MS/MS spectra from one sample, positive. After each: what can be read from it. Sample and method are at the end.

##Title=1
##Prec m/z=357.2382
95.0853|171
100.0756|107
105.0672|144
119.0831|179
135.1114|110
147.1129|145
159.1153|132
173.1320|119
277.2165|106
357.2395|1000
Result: Best ion formula, uncertain: C23H33O3+. Another ion of the same compound would help confirm this. Retention time: 416 s.

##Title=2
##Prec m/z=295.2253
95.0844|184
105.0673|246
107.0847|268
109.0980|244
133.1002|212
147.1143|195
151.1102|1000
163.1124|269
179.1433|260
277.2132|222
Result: Ion formula C18H31O3+; adduct and structure open. This scan alone may not settle the call. Estimated probability 0.98. Retention time: 375 s.
Peaks: 95.0844 = C7H11+; 107.0847 = C8H11+; 133.1002 = C10H13+; 151.1102 = C10H15O+; 163.1124 = C11H15O+; 179.1433 = C12H19O+; 277.2132 = C18H29O2+ loss of H2O

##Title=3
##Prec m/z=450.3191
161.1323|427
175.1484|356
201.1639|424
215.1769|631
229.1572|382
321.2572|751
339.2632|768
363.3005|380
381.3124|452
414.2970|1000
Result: Likely Glycoursodeoxycholic acid, CC(CCC(=O)NCC(=O)O)C1CCC2C3C(O)CC4CC(O)CCC4(C)C3CCC12C (C26H43NO5, [M+H]+). Likely class: Steroids and steroid derivatives. This scan alone may not settle the call. Estimated probability 0.78. Retention time: 351 s.
Peaks: 161.1323 = C12H17+; 175.1484 = C13H19+; 201.1639 = C15H21+; 215.1769 = C16H23+; 229.1572 = C16H21O+; 321.2572 = C24H33+; 339.2632 = C24H35O+; 414.2970 = C26H40NO3+ loss of 2 H2O
Chance of each structure for C26H43NO5 [M+H]+: Glycoursodeoxycholic acid, CC(CCC(=O)NCC(=O)O)C1CCC2C3C(O)CC4CC(O)CCC4(C)C3CCC12C, p=0.78; glycodeoxycholic acid, CC(CCC(=O)NCC(=O)O)C1CCC2C3CCC4CC(O)CCC4(C)C3CC(O)C12C, p=0.03; not listed, p=0.19

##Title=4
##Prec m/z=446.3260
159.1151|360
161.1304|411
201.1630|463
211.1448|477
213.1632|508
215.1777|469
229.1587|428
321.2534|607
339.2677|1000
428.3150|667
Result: Tentatively COC1CCC2(C)C(CCC3C2CC(O)C2(C)C(C(C)CCC(=O)NCC(=O)O)CCC32)C1 or a related isomer (C27H45NO5, [M+H-H2O]+). Likely class: Steroids and steroid derivatives. Estimated probability 0.51. Retention time: 330 s.
Peaks: 159.1151 = C12H15+; 161.1304 = C12H17+; 201.1630 = C15H21+; 213.1632 = C16H21+; 215.1777 = C16H23+; 229.1587 = C16H21O+; 321.2534 = C24H33+; 339.2677 = C24H35O+; 428.3150 = C27H42NO3+ loss of H2O
Chance of each structure for C27H45NO5 [M+H-H2O]+: COC1CCC2(C)C(CCC3C2CC(O)C2(C)C(C(C)CCC(=O)NCC(=O)O)CCC32)C1, p=0.34; COC(=O)CNC(=O)CCC(C)C1CCC2C3CCC4CC(O)CCC4(C)C3CC(O)C12C (in silico), p=0.05; COC1CC2CC(O)CCC2(C)C2CCC3(C)C(C(C)CCC(=O)NCC(=O)O)CCC3C12, p=0.04; not listed, p=0.57

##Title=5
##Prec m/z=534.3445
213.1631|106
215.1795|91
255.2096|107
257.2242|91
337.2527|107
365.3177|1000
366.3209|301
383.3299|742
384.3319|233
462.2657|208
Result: Best ion formula, uncertain: C27H52NO7S+. Retention time: 318 s.

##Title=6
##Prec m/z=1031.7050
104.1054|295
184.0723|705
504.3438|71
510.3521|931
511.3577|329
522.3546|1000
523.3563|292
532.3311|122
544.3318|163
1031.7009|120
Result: Best ion formula, uncertain: C49H106N2NaO14P2+. Another ion of the same compound would help confirm this. Estimated probability 0.56. Retention time: 365 s.
Peaks: 104.1054 = C5H14NO+; 1031.7009 = C49H106N2NaO14P2+ (precursor)

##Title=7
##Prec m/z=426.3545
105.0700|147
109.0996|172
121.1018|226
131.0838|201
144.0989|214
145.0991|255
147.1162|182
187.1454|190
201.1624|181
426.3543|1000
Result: Best ion formula, uncertain: C25H48NO4+. This scan alone may not settle the call. Estimated probability 0.88. Retention time: 369 s.
Peaks: 105.0700 = C8H9+; 109.0996 = C8H13+; 121.1018 = C9H13+; 131.0838 = C10H11+; 145.0991 = C11H13+; 147.1162 = C11H15+; 187.1454 = C14H19+; 201.1624 = C15H21+; 426.3543 = C25H48NO4+ (precursor)

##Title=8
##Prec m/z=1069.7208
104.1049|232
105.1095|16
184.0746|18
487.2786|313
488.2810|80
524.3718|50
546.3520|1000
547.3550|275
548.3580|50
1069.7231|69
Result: Ion formula C52H108N2NaO14P2+; adduct and structure open. Much of the strong signal is not assigned to this ion. Retention time: 386 s.

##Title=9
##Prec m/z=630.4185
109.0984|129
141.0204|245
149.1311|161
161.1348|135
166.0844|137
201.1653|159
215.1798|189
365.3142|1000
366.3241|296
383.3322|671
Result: Ion formula C33H60NO10+; adduct and structure open. Another ion of the same compound would help confirm this. Retention time: 306 s.

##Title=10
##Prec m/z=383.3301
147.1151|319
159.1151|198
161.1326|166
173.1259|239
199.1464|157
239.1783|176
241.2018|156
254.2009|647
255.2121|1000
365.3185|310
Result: Best ion formula, uncertain: C27H43O+. May be an in-source fragment. Retention time: 389 s.

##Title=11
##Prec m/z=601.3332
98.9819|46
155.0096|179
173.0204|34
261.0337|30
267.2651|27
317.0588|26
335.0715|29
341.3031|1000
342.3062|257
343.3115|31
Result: Likely the lipid LPI 18:0 (C27H53O12P, [M+H]+). Estimated probability 0.78. Retention time: 402 s.
Peaks: 155.0096 = C3H8O5P+; 341.3031 = C21H41O3+

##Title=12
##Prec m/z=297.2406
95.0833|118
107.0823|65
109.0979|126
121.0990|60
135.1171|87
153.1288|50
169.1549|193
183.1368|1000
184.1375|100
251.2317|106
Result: C18H33O3+; most likely C18H32O3 as [M+H]+. No structure assigned. This scan alone may not settle the call. Estimated probability 0.72. Retention time: 388 s.
Peaks: 121.0990 = C9H13+; 135.1171 = C10H15+; 183.1368 = C11H19O2+

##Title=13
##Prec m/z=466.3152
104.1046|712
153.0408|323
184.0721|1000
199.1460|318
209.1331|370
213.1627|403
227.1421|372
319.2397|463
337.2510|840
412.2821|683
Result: Neutral losses: 3 H2O to 412.2821. No formula scored well. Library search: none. Retention time: 343 s.

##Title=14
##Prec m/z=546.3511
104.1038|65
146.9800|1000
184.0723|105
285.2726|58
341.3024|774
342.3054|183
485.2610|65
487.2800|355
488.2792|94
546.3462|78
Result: Likely the lipid LPC 18:0 (C26H54NO7P, [M+Na]+). Estimated probability 0.76. Retention time: 380 s.
Peaks: 146.9800 = C2H5NaO4P+; 341.3024 = C21H41O3+; 487.2800 = C23H45NaO7P+ loss of C3H9N; 546.3462 = C26H54NNaO7P+ (precursor)

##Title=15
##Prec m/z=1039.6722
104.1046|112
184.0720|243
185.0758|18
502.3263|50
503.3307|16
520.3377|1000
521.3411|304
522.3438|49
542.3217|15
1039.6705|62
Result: Best ion formula, uncertain: C52H101N2O14P2+. Much of the strong signal is not assigned to this ion. Retention time: 345 s.

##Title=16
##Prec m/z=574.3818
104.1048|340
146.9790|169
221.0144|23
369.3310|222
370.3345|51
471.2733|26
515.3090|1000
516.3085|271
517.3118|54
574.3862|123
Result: C28H58NNaO7P+; most likely C28H58NO7P as [M+Na]+. No structure assigned. Likely class: Glycerophospholipids. Estimated probability 0.96. Retention time: 395 s.
Peaks: 369.3310 = C23H45O3+; 515.3090 = C25H49NaO7P+ loss of C3H9N; 574.3862 = C28H58NNaO7P+ (precursor)

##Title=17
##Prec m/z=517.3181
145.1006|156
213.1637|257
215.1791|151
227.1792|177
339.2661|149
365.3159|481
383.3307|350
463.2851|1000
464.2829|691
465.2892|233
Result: C27H49O7S+; most likely C27H48O7S as [M+H]+. No structure assigned. Likely class: Steroids and steroid derivatives. Estimated probability 0.86. Retention time: 323 s.
Peaks: 145.1006 = C11H13+; 213.1637 = C16H21+; 215.1791 = C16H23+; 227.1792 = C17H23+; 339.2661 = C24H35O+; 383.3307 = C24H47OS+; 463.2851 = C27H43O4S+ loss of 3 H2O
Chance of each structure for C27H48O7S [M+H]+: CC(CCCC(C)C1CCC2C3C(O)CC4CC(O)CCC4(C)C3CC(O)C12C)COS(=O)(=O)O (in silico), p=0.13; not listed, p=0.87

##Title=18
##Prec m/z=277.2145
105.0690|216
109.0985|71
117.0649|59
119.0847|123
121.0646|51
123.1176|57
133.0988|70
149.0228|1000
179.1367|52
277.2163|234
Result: Ion formula C18H29O2+; adduct and structure open. This scan alone may not settle the call. Much of the strong signal is not assigned to this ion. Retention time: 380 s.

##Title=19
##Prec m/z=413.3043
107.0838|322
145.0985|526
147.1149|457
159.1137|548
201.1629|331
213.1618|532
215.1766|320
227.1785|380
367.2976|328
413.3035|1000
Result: Ion formula C27H41O3+; adduct and structure open. Likely class: Steroids and steroid derivatives. Estimated probability 1.00. Retention time: 314 s.
Peaks: 107.0838 = C8H11+; 147.1149 = C11H15+; 201.1629 = C15H21+; 213.1618 = C16H21+; 215.1766 = C16H23+; 227.1785 = C17H23+; 367.2976 = C26H39O+ loss of CH2O2; 413.3035 = C27H41O3+ (precursor)

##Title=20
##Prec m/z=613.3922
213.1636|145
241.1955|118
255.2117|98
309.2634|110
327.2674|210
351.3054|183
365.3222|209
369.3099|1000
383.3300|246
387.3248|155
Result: Best ion formula, uncertain: C33H57O10+. Estimated probability 0.56. Retention time: 306 s.
Peaks: 213.1636 = C16H21+; 241.1955 = C18H25+; 255.2117 = C19H27+; 327.2674 = C23H35O+; 369.3099 = C26H41O+; 383.3300 = C27H43O+; 387.3248 = C26H43O2+
Chance of each structure for C33H56O10 [M+H]+: cholestane-3,7,12,25-tetrol-3-glucuronide, CC(CCCC(C)(C)O)C1CCC2C3C(O)CC4CC(OC5OC(C(=O)O)C(O)C(O)C5O)CCC4(C)C3CC(O)C12C, p=0.32; CC(C)CC(CC(C)C1CCC2C3C(O)CC4CC(O)CCC4(C)C3CC(O)C12C)OC1OC(C(=O)O)C(O)C(O)C1O, p=0.05; not listed, p=0.63

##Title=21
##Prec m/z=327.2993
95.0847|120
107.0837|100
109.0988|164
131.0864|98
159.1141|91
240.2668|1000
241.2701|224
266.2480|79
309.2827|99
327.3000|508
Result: Best ion formula, uncertain: C19H39N2O2+. Estimated probability 0.58. Retention time: 413 s.
Peaks: 95.0847 = C7H11+; 107.0837 = C8H11+; 240.2668 = C16H34N+ loss of C3H5NO2; 266.2480 = C17H32NO+ loss of C2H7NO; 327.3000 = C19H39N2O2+ (precursor)
Chance of each structure for C19H38N2O2 [M+H]+: CCCCNC(=O)C(CC(O)C(N)CC1CCCCC1)C(C)C, p=0.32; [15-(methylamino)pentadecylamino] prop-2-enoate, C=CC(=O)ONCCCCCCCCCCCCCCCNC, p=0.03; not listed, p=0.65

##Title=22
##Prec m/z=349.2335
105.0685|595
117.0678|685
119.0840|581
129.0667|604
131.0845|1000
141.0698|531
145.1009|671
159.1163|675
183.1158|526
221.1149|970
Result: Low-mass fragments fit 159.1163 C12H15+, 145.1009 C11H13+, 141.0698 C11H9+. Candidate ion formulas, none certain: C19H34NaO4+, score 0.11. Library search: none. Retention time: 416 s.

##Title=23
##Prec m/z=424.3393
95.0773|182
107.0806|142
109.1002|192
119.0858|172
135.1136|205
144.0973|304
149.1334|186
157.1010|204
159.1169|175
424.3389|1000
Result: Best ion formula, uncertain: C25H46NO4+. Retention time: 352 s.

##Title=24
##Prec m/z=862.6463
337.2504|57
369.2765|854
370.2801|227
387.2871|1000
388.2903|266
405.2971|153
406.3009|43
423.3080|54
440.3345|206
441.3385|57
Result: Best ion formula, uncertain: C50H88NO10+. Another ion of the same compound would help confirm this. Estimated probability 0.76. Retention time: 337 s.
Peaks: 337.2504 = C24H33O+; 369.2765 = C25H37O2+; 387.2871 = C25H39O3+; 405.2971 = C25H41O4+; 423.3080 = C25H43O5+; 440.3345 = C25H46NO5+

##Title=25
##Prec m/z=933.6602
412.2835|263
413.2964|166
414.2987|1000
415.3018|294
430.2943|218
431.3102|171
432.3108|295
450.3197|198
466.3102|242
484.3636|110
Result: Best ion formula, uncertain: C54H93O12+. Likely class: Steroids and steroid derivatives. Another ion of the same compound would help confirm this. Estimated probability 0.89. Retention time: 315 s.
Peaks: 431.3102 = C27H43O4+

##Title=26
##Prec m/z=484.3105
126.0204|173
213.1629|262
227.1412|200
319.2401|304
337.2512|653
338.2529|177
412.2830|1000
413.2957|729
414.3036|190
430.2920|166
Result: Best ion formula, uncertain: C26H46NO5S+. Likely class: Steroids and steroid derivatives. Estimated probability 0.66. Retention time: 317 s.
Peaks: 126.0204 = C2H8NO3S+; 213.1629 = C16H21+; 227.1412 = C16H19O+; 319.2401 = C24H31+; 414.3036 = C23H44NO3S+ loss of C3H2O2; 430.2920 = C26H40NO4+ loss of H6OS

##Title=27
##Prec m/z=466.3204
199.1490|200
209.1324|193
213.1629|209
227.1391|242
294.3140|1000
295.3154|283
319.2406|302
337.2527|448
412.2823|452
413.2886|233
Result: No formula scored well. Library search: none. Retention time: 400 s.

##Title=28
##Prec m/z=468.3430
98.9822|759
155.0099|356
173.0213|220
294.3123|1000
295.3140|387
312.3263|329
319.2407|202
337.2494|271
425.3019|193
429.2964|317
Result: Ion formula C23H51NO6P+; adduct and structure open. Likely class: Glycerophospholipids. This scan alone may not settle the call. Estimated probability 0.97. Retention time: 390 s.
Peaks: 98.9822 = H4O4P+; 155.0099 = C3H8O5P+; 294.3123 = C20H40N+; 312.3263 = C20H42NO+; 337.2494 = C17H38O4P+; 425.3019 = C21H46O6P+ loss of C2H5N

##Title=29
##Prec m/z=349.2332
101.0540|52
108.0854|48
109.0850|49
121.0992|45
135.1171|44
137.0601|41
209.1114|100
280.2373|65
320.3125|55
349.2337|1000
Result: Low-mass fragments fit 135.1171 C10H15+. No formula scored well. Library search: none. Retention time: 374 s.

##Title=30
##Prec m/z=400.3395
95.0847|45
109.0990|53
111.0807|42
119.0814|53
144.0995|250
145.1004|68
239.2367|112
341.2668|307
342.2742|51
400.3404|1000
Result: Ion formula C23H46NO4+; adduct and structure open. Retention time: 360 s.

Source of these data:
Source given for the study: animalia
Instrument: maXis
Preparation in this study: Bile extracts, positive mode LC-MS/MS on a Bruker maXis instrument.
Material: bile
Method: positive mode LC-MS/MS, maXis
Title: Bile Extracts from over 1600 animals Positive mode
